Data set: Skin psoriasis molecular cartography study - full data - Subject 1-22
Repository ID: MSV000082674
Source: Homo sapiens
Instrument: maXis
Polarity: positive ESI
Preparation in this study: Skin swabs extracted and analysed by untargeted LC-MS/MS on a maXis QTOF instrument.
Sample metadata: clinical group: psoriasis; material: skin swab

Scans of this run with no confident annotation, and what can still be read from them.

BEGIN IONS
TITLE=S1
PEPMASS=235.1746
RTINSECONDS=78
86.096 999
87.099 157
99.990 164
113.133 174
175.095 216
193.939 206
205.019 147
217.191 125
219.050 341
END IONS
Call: Low-mass fragments fit 113.133 C8H17+, 86.096 C5H12N+. Often a marker: 86.096 (leucine or isoleucine immonium); isomers are possible.

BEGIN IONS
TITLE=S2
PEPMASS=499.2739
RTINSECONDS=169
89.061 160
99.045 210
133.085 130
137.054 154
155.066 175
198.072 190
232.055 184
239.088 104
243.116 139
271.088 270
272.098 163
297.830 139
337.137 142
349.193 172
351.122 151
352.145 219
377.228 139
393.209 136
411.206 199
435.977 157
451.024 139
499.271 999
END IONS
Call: Low-mass fragments fit 99.045 C5H7O2+, 89.061 C4H9O2+. Often a marker: 89.061 (polyethylene glycol unit); isomers are possible.

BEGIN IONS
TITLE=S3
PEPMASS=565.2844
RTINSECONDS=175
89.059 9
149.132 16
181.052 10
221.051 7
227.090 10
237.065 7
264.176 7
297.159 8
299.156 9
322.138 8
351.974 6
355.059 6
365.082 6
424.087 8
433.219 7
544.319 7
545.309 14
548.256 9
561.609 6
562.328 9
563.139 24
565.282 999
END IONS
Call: Mass differences fit NH3 to 548.256. Low-mass fragments fit 149.132 C11H17+, 89.059 C4H9O2+. Often a marker: 89.059 (polyethylene glycol unit); isomers are possible.

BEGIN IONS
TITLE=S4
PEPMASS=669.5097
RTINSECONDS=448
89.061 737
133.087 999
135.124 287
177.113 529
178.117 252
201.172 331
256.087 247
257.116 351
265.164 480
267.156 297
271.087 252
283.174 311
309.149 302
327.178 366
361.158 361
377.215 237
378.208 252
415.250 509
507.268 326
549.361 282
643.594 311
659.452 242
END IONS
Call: Ion formula probably C35H73O11+. This scan alone may not settle the call.

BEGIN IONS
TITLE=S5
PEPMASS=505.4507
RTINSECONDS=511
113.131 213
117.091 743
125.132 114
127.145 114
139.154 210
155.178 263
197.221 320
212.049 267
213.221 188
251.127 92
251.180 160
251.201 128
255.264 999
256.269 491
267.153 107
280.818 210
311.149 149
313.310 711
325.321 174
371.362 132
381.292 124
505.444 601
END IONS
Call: Low-mass fragments fit 125.132 C9H17+.

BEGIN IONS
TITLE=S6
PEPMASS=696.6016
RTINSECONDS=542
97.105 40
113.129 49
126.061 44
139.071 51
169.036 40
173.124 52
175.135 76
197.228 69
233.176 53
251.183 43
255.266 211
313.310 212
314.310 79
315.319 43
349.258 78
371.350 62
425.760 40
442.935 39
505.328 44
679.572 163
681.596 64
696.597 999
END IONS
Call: Mass differences fit NH3 to 679.572.
